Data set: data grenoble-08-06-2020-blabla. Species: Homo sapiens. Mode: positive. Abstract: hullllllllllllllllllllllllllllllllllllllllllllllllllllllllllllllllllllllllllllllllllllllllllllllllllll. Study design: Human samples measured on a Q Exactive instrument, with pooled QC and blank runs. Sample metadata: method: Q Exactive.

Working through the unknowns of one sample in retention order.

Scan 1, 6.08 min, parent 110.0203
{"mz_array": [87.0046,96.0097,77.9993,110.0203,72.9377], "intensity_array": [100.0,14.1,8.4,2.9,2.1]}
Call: Reads as magnesium adduct ion (MgC2H4N3O+). Confidence 0.92.

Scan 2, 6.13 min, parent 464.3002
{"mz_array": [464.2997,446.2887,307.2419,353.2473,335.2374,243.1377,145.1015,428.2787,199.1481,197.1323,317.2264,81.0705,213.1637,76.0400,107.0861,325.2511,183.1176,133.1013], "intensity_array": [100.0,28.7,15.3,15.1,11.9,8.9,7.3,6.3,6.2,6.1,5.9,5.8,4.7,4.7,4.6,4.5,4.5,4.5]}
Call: C26H42NO6+; most likely C26H41NO6 as [M+H]+. No structure assigned. Class: Steroids and steroid derivatives. Confidence 0.93.
Peaks:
- 76.0400 C2H6NO2+
- 81.0705 C6H9+
- 107.0861 C8H11+
- 133.1013 C10H13+
- 145.1015 C11H13+
- 183.1176 C14H15+
- 197.1323 C15H17+
- 199.1481 C15H19+
- 213.1637 C16H21+
- 243.1377 C16H19O2+
- 317.2264 C24H29+
- 335.2374 C24H31O+
- 464.2997 precursor
Possible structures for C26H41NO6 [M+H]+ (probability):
- 10% CC(CCC(=O)NCC(=O)O)C1CCC2C3C(O)CC4CC(O)CCC4(C)C3CC(=O)C12C (in silico)
- 90% other

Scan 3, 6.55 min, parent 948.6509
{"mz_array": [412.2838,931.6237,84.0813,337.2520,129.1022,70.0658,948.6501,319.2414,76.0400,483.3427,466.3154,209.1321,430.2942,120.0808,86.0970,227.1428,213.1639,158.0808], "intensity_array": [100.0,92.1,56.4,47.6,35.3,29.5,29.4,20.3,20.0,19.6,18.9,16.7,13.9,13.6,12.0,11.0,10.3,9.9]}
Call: [2M+NH4]+ of C26H43NO6, probably glycocholic acid, CC(CCC(=O)NCC(=O)O)C1CCC2C3C(O)CC4CC(O)CCC4(C)C3CC(O)C12C. Class: Steroids and steroid derivatives. Another ion of the same compound would help confirm this. Confidence 0.72.
Peaks:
- 70.0658 C4H8N+
- 76.0400 C2H6NO2+
- 84.0813 C5H10N+
- 86.0970 C5H12N+
- 120.0808 C8H10N+
- 129.1022 C6H13N2O+
- 158.0808 C7H12NO3+ from *C(C)CCC(=O)NCC(=O)O
- 213.1639 C16H21+
- 337.2520 C22H31N3+•
- 412.2838 C23H40O6+•
- 948.6501 precursor

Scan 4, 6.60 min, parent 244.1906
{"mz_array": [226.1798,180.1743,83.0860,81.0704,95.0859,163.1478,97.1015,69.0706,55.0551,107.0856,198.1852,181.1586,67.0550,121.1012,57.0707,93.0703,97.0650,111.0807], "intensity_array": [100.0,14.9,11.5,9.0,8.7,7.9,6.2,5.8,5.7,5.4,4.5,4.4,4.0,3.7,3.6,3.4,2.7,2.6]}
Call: C13H26NO3+; most likely C13H25NO3 as [M+H]+. No structure assigned.

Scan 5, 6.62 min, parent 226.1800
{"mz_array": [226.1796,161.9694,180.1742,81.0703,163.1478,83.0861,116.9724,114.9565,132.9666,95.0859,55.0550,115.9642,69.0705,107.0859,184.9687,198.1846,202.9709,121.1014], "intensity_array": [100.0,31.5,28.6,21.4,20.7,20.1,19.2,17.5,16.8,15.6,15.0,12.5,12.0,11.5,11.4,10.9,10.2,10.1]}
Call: Composition C13H24NO2+; not identified further.

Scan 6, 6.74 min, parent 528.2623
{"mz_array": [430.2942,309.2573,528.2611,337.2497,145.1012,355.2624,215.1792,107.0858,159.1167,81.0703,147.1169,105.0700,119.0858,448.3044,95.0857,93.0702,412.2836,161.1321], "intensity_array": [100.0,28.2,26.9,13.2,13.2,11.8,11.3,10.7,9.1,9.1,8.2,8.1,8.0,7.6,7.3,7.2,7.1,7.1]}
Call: Tentative composition C26H42NO8S+.

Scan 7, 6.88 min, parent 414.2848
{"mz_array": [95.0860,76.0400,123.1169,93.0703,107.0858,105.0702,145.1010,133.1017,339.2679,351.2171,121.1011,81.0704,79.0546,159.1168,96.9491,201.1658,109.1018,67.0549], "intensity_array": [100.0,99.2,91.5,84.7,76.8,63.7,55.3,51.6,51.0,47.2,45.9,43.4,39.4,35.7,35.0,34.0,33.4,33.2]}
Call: Formula candidates: C22H40NO6+ 0.68. If C22H40NO6+: main product ions: 351.2171 C20H31O5+, 159.1168 C12H15+, 145.1010 C11H13+, 133.1017 C10H13+, 123.1169 C9H15+, 121.1011 C9H13+, 109.1018 C8H13+, 107.0858 C8H11+, 105.0702 C8H9+, 95.0860 C7H11+, 93.0703 C7H9+, 81.0704 C6H9+, 79.0546 C6H7+, 76.0400 C2H6NO2+, 67.0549 C5H7+.

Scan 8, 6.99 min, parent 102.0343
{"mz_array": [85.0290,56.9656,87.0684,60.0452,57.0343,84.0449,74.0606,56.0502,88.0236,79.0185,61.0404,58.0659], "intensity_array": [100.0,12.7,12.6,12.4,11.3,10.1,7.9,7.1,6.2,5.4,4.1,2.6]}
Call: No confident match or formula.

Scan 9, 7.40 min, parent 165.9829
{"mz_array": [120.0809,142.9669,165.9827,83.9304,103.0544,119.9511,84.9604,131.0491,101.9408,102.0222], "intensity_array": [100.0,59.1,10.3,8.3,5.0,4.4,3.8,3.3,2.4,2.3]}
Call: Reads as chromium adduct ion (CrC4H6N2O2+). Confidence 0.56.

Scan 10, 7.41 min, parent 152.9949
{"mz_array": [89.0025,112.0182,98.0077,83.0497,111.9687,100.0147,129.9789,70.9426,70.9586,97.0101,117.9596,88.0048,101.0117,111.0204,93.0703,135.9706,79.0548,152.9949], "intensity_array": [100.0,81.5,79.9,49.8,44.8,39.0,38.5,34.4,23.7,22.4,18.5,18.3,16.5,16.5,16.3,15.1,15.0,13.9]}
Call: Unassigned.

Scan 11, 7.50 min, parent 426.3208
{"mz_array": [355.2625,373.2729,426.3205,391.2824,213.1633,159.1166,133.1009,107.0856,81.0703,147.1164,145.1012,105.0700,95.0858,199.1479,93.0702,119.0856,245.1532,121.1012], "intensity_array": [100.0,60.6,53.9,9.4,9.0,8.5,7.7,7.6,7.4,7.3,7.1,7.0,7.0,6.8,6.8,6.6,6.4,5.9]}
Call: Composition C24H44NO5+; not identified further.

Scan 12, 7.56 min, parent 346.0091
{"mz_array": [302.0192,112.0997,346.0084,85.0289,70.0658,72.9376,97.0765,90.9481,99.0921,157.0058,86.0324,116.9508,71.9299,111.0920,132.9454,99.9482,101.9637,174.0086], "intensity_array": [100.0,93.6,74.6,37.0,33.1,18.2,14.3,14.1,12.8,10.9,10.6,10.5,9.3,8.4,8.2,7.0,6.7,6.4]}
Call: Reads as iron adduct ion (FeC10H14N2O8+). Confidence 0.67.

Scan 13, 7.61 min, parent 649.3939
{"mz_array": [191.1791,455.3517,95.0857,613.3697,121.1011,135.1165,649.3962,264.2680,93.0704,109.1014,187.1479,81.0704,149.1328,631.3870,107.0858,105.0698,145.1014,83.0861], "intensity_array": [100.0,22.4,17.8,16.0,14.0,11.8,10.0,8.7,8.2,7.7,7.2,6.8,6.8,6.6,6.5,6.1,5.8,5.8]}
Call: [M+H]+ of C36H56O10; a weak lead is CC1(C)CC(O)C2(C(=O)O)CCC3(C)C(=CCC4C5(C)CCC(OC6OC(C(=O)O)C(O)C(O)C6O)C(C)(C)C5CCC43C)C2C1 or something close to it. Confidence 0.51.
Peaks:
- 81.0704 C6H9+
- 83.0861 C6H11+
- 93.0704 C7H9+
- 95.0857 C7H11+
- 105.0698 C8H9+
- 107.0858 C8H11+
- 109.1014 C8H13+
- 121.1011 C9H13+
- 135.1165 C10H15+
- 145.1014 C11H13+
- 149.1328 C11H17+
- 187.1479 C14H19+
- 191.1791 C14H23+
- 631.3870 C36H55O9+ (loss of H2O)
- 649.3962 precursor

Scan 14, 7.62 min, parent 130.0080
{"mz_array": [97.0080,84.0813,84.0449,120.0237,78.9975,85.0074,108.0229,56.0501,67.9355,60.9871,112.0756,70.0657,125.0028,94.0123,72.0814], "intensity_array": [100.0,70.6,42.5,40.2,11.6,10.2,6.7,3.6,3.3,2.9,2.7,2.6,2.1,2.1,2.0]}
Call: Reads as aluminium adduct ion (AlC3H5NO3+). Confidence 0.52.

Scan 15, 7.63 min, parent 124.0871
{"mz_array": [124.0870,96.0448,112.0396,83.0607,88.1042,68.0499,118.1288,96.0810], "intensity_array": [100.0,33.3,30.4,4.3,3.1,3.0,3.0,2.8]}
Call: Tentative composition C6H10N3+. The call may need more than this one scan.

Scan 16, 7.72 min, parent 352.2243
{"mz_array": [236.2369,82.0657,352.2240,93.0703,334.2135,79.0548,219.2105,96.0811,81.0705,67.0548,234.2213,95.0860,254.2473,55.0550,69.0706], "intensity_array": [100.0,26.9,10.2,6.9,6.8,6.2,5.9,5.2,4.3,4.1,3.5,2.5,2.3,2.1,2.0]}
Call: Composition C16H35NO5P+; not identified further.

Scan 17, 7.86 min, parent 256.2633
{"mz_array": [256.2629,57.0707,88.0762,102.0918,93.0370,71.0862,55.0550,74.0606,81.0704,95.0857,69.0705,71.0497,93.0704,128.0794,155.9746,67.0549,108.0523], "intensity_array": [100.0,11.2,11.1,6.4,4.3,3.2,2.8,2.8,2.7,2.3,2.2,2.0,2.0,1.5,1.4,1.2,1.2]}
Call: Likely Palmitamide, CCCCCCCCCCCCCCCC(N)=O or a close isomer (C16H33NO, [M+H]+). Class: Fatty Acyls. Confidence 0.70.
Peaks:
- 55.0550 C4H7+
- 57.0707 C4H9+
- 67.0549 C5H7+
- 69.0705 C5H9+
- 71.0497 C4H7O+
- 71.0862 C5H11+
- 74.0606 C3H8NO+
- 81.0704 C6H9+
- 88.0762 C4H10NO+
- 93.0704 C7H9+
- 95.0857 C7H11+
- 102.0918 C5H12NO+
- 256.2629 precursor
Possible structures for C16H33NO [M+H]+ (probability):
- 70% Palmitamide, CCCCCCCCCCCCCCCC(N)=O
- 30% other

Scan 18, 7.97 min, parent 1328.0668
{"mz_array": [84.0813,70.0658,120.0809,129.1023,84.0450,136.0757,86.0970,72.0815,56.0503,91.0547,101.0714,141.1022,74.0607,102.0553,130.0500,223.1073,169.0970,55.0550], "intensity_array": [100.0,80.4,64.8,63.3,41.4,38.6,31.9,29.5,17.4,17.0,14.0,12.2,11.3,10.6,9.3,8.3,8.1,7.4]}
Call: Low-mass fragments fit 141.1022 C7H13N2O+, 136.0757 C8H10NO+, 130.0500 C5H8NO3+, 129.1023 C6H13N2O+, 120.0809 C8H10N+, 102.0553 C4H8NO2+, 101.0714 C4H9N2O+, 91.0547 C7H7+, 86.0970 C5H12N+, 84.0813 C5H10N+, 84.0450 C4H6NO+, 74.0607 C3H8NO+, 72.0815 C4H10N+, 70.0658 C4H8N+. Often a marker: 136.0757 (tyrosine immonium), 120.0809 (phenylalanine immonium), 91.0547 (benzyl or tropylium); isomers are possible.

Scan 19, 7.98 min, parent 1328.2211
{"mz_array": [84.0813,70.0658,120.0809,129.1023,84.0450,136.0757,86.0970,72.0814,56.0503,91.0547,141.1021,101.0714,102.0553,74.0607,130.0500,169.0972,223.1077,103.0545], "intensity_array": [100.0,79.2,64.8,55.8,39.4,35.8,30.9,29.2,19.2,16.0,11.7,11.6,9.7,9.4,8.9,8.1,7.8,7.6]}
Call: Low-mass fragments fit 169.0972 C8H13N2O2+, 136.0757 C8H10NO+, 130.0500 C5H8NO3+, 129.1023 C6H13N2O+, 120.0809 C8H10N+, 103.0545 C8H7+, 102.0553 C4H8NO2+, 101.0714 C4H9N2O+, 91.0547 C7H7+, 86.0970 C5H12N+, 84.0813 C5H10N+, 84.0450 C4H6NO+, 74.0607 C3H8NO+, 72.0814 C4H10N+, 70.0658 C4H8N+. Often a marker: 136.0757 (tyrosine immonium), 120.0809 (phenylalanine immonium), 91.0547 (benzyl or tropylium); isomers are possible.

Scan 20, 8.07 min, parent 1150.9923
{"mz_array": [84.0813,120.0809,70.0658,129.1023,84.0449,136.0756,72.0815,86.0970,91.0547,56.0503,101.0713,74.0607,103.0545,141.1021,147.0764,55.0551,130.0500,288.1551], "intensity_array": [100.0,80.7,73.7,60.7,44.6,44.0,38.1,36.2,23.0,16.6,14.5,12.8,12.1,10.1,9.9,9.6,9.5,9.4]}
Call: Low-mass fragments fit 147.0764 C5H11N2O3+, 136.0756 C8H10NO+, 130.0500 C5H8NO3+, 129.1023 C6H13N2O+, 120.0809 C8H10N+, 103.0545 C8H7+, 101.0713 C4H9N2O+, 91.0547 C7H7+, 86.0970 C5H12N+, 84.0813 C5H10N+, 84.0449 C4H6NO+, 74.0607 C3H8NO+, 72.0815 C4H10N+, 70.0658 C4H8N+. Often a marker: 136.0756 (tyrosine immonium), 120.0809 (phenylalanine immonium), 91.0547 (benzyl or tropylium); isomers are possible.

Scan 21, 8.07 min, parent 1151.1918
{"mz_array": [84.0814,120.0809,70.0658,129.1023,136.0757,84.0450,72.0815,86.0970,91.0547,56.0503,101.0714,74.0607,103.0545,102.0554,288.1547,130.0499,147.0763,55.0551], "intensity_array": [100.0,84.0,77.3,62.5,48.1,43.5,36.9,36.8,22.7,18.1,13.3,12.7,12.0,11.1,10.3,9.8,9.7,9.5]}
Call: Low-mass fragments fit 136.0757 C8H10NO+, 130.0499 C5H8NO3+, 129.1023 C6H13N2O+, 120.0809 C8H10N+, 103.0545 C8H7+, 102.0554 C4H8NO2+, 101.0714 C4H9N2O+, 91.0547 C7H7+, 86.0970 C5H12N+, 84.0814 C5H10N+, 84.0450 C4H6NO+, 74.0607 C3H8NO+, 72.0815 C4H10N+, 70.0658 C4H8N+. Often a marker: 136.0757 (tyrosine immonium), 120.0809 (phenylalanine immonium), 91.0547 (benzyl or tropylium); isomers are possible.

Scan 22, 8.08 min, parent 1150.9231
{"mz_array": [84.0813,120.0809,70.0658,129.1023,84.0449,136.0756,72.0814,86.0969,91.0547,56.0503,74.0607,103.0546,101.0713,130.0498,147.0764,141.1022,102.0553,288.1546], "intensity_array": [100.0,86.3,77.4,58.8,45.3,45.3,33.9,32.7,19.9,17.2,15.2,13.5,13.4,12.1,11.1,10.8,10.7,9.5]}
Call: Low-mass fragments fit 147.0764 C5H11N2O3+, 141.1022 C7H13N2O+, 130.0498 C5H8NO3+, 129.1023 C6H13N2O+, 120.0809 C8H10N+, 103.0546 C8H7+, 102.0553 C4H8NO2+, 101.0713 C4H9N2O+, 91.0547 C7H7+, 86.0969 C5H12N+, 84.0813 C5H10N+, 84.0449 C4H6NO+, 74.0607 C3H8NO+, 72.0814 C4H10N+, 70.0658 C4H8N+. Often a marker: 120.0809 (phenylalanine immonium), 91.0547 (benzyl or tropylium), 86.0969 (leucine or isoleucine immonium); isomers are possible.

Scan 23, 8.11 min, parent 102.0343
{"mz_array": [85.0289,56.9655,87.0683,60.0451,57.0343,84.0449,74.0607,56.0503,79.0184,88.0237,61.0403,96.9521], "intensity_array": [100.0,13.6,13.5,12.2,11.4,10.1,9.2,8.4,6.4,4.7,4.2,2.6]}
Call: Not annotated.

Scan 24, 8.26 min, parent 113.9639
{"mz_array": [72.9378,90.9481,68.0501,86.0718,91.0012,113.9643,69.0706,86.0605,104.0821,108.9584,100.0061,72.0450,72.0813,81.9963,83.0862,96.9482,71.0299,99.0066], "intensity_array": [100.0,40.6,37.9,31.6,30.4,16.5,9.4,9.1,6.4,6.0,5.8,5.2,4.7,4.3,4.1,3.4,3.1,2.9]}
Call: Reads as iron adduct ion (FeC2H4NO+). Confidence 0.97.

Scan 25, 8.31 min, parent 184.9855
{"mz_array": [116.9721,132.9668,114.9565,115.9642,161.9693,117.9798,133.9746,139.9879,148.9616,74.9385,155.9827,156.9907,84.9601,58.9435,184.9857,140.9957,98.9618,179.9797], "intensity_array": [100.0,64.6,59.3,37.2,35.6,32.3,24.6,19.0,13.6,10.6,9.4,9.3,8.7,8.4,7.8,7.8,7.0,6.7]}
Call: Likely inorganic or metal-containing ion. Confidence 0.80.
